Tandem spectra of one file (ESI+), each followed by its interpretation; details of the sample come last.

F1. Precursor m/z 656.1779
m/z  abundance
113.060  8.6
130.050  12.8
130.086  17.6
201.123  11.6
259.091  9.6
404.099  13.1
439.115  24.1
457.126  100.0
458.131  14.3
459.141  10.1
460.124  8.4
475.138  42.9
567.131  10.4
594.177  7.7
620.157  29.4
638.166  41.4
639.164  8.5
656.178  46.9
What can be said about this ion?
Neutral losses: H2O to 638.166, 2 H2O to 620.157. Ion formula probably C31H29F3N5O6S+. Confidence 0.58. Elutes at 3.5 min.

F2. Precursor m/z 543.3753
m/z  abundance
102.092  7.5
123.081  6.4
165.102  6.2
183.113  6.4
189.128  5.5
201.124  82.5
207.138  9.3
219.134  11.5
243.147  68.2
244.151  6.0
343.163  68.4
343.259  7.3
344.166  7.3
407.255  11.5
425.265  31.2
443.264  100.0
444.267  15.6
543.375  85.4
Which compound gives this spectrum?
By mass alone: 165.102 C9H13N2O+, 123.081 C8H11O+, 102.092 C5H12NO+. Formula candidates: C27H51N4O7+ 0.23. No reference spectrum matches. Elutes at 3.6 min.

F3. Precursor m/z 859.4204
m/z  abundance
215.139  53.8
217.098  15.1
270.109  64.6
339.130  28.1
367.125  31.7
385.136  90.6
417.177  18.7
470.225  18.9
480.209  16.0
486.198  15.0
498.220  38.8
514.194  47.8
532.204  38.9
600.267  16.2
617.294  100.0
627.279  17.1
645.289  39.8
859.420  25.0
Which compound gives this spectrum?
Ion formula probably C40H59N8O13+. Confidence 0.61. Elutes at 3.5 min.

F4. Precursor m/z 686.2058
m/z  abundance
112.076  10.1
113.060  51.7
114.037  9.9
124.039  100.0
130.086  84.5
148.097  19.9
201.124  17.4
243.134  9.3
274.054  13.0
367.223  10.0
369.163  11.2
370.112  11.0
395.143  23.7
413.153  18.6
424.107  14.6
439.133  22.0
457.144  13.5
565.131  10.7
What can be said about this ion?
By mass alone: 148.097 C6H14NO3+, 130.086 C6H12NO2+, 124.039 C6H6NO2+, 113.060 C6H9O2+, 112.076 C6H10NO+. Formula: undetermined. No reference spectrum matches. Elutes at 3.4 min.

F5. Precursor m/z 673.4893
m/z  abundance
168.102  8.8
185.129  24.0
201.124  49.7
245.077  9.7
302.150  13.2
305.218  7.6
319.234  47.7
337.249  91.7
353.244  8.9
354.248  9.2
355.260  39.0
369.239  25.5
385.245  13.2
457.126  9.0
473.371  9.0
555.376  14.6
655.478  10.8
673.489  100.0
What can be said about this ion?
Possibly a dimer of the ion at 337.249. Neutral losses: H2O to 655.478. Formula candidates: C38H65N4O6+ 0.13. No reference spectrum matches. Elutes at 3.4 min.

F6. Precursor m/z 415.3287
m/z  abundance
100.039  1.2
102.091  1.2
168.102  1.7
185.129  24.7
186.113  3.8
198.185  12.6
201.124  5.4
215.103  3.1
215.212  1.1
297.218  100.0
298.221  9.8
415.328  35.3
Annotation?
Formula candidates: C21H43N4O4+ 0.35. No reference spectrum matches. Elutes at 3.4 min.

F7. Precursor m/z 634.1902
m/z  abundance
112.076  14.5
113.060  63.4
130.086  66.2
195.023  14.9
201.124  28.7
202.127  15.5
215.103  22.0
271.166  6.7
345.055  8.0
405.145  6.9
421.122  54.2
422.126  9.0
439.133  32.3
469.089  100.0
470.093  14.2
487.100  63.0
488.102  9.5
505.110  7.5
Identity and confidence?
By mass alone: 130.086 C6H12NO2+, 113.060 C6H9O2+, 112.076 C6H10NO+. Formula: undetermined. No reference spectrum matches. Elutes at 3.4 min.

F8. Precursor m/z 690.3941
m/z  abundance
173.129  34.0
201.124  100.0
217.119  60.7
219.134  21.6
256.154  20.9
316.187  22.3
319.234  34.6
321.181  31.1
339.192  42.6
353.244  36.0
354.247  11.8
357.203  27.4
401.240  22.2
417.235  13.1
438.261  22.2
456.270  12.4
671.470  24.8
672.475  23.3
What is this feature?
Formula: undetermined. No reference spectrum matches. Elutes at 3.5 min.

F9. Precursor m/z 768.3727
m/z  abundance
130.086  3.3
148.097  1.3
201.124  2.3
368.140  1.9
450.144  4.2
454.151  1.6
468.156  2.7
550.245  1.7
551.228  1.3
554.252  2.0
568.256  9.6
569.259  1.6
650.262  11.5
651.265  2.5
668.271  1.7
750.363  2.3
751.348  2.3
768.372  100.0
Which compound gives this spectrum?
Neutral losses: NH3 to 751.348, H2O to 750.363. Ion formula probably C44H51N5NaO6+. Confidence 0.68. Elutes at 3.4 min.

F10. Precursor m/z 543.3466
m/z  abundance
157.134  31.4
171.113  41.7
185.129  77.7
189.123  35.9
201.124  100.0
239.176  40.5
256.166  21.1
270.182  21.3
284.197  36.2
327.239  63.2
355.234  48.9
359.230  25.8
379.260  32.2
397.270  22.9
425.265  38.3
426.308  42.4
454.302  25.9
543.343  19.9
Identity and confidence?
By mass alone: 157.134 C8H17N2O+. Formula candidates: C28H51N2O6S+ 0.29. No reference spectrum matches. Elutes at 3.4 min.

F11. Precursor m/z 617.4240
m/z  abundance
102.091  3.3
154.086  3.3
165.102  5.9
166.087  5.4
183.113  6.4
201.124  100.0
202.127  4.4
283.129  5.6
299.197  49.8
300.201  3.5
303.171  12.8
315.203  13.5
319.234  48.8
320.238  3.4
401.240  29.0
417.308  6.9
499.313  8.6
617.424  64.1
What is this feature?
Tentatively CCCCCC(=O)N(O)CCCCCNC(=O)CCC(=O)N(O)CCCCCNC(=O)CCC(=O)N(O)CCCCCN or a related isomer (C29H56N6O8, [M+H]+). Confidence 0.52. Elutes at 3.5 min.
Chance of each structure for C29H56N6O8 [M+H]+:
CCCCCC(=O)N(O)CCCCCNC(=O)CCC(=O)N(O)CCCCCNC(=O)CCC(=O)N(O)CCCCCN (18%)
none of these (82%)

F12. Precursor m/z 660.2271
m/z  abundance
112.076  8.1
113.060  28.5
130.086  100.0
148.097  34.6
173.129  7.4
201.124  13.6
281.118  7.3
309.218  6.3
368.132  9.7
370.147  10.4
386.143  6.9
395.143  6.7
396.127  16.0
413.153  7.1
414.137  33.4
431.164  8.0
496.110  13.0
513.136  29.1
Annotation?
Ion formula probably C32H38NO14+. Confidence 0.84. Elutes at 3.5 min.

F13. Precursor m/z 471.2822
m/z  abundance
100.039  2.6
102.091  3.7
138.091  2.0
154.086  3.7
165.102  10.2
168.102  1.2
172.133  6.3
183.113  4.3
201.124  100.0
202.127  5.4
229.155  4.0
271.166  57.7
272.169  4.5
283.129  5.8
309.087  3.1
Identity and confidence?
Ion formula probably C22H39N4O7+. Confidence 0.67. Elutes at 3.5 min.

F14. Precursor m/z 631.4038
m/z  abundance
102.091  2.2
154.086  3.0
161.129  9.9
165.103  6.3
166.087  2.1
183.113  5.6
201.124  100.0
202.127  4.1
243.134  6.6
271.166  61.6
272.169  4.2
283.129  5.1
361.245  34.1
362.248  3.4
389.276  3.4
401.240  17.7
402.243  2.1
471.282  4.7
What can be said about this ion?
Tentatively CCCC(=O)NCCCCCN(O)C(=O)CCC(=O)NCCCCCN(O)C(=O)CCC(=O)NCCCCCN(O)C(C)=O or a related isomer (C29H54N6O9, [M+H]+). Class: Fatty Acyls. Confidence 0.51. Elutes at 3.4 min.
Chance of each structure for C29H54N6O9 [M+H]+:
CCCC(=O)NCCCCCN(O)C(=O)CCC(=O)NCCCCCN(O)C(=O)CCC(=O)NCCCCCN(O)C(C)=O (36%)
CC(=O)N(O)CCCCCNC(=O)CCC(=O)N(O)CCCCCNC(=O)CCC(=O)N(O)CCCCCNC(=O)C(C)C (6%)
none of these (58%)

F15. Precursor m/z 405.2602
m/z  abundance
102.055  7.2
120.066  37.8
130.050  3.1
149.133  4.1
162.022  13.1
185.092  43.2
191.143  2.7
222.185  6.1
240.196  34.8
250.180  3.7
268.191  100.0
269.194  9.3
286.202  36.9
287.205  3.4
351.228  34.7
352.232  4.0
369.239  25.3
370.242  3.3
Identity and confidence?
Neutral losses: 2 H2O to 369.239, 3 H2O to 351.228. Ion formula probably C19H37N2O7+. Class: Carboxylic acids and derivatives. Confidence 0.60. Elutes at 3.6 min.

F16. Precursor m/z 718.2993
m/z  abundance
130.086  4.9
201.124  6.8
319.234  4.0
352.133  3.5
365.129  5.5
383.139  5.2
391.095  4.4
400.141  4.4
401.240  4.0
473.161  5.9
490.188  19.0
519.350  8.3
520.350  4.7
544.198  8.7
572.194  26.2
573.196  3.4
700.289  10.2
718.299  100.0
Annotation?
Neutral losses: H2O to 700.289. By mass alone: 130.086 C6H12NO2+. Formula: undetermined. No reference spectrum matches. Elutes at 3.4 min.

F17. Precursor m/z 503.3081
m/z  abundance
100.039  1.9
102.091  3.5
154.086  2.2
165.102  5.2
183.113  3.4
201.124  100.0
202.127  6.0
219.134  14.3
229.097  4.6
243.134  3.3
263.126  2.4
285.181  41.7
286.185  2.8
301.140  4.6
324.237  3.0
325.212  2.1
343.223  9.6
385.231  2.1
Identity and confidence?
Tentatively tenacibactin C, CC(C)CC(=O)N(O)CCCCCNC(=O)CCC(=O)N(O)CCCCCNC(=O)CCC(=O)O or a related isomer (C23H42N4O8, [M+H]+). Confidence 0.60. Elutes at 3.5 min.

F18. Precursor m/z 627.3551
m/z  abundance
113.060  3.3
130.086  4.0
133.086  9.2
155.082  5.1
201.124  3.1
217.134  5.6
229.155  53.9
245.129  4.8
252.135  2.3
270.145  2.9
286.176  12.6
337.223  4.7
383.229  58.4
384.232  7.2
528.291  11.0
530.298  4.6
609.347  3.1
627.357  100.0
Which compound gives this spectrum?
By mass alone: 155.082 C7H11N2O2+, 133.086 C6H13O3+, 130.086 C6H12NO2+, 113.060 C6H9O2+. Often a marker: 133.086 (polyethylene glycol unit); isomers are possible. Formula candidates: C35H52N2O6P+ 0.11. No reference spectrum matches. Elutes at 3.5 min.

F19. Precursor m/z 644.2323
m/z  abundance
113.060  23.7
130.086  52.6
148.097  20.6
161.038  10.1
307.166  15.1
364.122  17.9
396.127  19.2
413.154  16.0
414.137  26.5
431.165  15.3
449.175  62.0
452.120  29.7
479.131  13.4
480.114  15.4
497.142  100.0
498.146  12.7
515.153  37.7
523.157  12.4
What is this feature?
Ion formula probably C32H38NO13+. Confidence 0.87. Elutes at 3.5 min.
Chance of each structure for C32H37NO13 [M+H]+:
Sabarubicin, CC1OC(OC2C(O)CC(OC3CC(O)(C(=O)CO)Cc4c(O)c5c(c(O)c43)C(=O)c3ccccc3C5=O)OC2C)CC(N)C1O (24%)
none of these (76%)

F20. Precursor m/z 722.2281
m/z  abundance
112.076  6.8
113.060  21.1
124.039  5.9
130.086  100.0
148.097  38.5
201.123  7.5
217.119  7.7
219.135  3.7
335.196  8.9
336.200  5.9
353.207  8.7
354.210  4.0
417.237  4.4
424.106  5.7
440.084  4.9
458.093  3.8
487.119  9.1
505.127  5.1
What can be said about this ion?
Ion formula probably C33H40NO17+. Confidence 0.63. Elutes at 3.5 min.

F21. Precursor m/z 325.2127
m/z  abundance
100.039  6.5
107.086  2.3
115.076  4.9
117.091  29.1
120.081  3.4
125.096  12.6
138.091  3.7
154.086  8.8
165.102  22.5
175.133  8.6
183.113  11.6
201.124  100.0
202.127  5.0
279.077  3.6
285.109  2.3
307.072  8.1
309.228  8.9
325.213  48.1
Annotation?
Ion formula probably C17H29N2O4+. This ion alone may not settle the call. Confidence 0.60. Elutes at 3.4 min.

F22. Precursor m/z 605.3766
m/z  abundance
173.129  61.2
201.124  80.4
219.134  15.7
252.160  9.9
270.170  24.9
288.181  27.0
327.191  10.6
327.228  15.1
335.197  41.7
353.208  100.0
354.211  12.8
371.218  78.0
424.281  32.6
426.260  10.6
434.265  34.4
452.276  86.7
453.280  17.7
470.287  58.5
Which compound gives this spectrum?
Formula: undetermined. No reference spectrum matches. Elutes at 3.5 min.

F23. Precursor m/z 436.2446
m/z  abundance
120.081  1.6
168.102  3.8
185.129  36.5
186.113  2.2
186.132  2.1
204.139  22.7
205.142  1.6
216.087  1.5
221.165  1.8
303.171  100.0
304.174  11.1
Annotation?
Formula candidates: C22H34N3O6+ 0.42. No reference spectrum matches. Elutes at 3.6 min.

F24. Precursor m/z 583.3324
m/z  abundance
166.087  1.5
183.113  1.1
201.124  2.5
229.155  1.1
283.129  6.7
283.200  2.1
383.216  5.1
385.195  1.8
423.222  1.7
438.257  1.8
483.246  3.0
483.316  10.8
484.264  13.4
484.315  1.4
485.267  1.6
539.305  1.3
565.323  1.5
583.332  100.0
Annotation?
Neutral losses: H2O to 565.323. Formula candidates: C28H47N4O9+ 0.11. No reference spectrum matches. Elutes at 3.4 min.

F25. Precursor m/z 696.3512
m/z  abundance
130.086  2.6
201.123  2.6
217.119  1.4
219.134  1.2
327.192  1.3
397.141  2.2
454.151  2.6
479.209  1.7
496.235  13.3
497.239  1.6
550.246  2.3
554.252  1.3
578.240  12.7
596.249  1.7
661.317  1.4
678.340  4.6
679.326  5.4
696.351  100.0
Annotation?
Neutral losses: NH3 to 679.326, H2O to 678.340. By mass alone: 130.086 C6H12NO2+. Formula candidates: C37H50N3O10+ 0.19. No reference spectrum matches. Elutes at 3.6 min.

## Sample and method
Species: Streptomyces sp.
MS platform: Q Exactive
Sample metadata: method: C18 reversed phase, positive mode DDA, Q Exactive; material: culture extract; extract: methanol; time: 14 days; medium: ISP-2 agar
Data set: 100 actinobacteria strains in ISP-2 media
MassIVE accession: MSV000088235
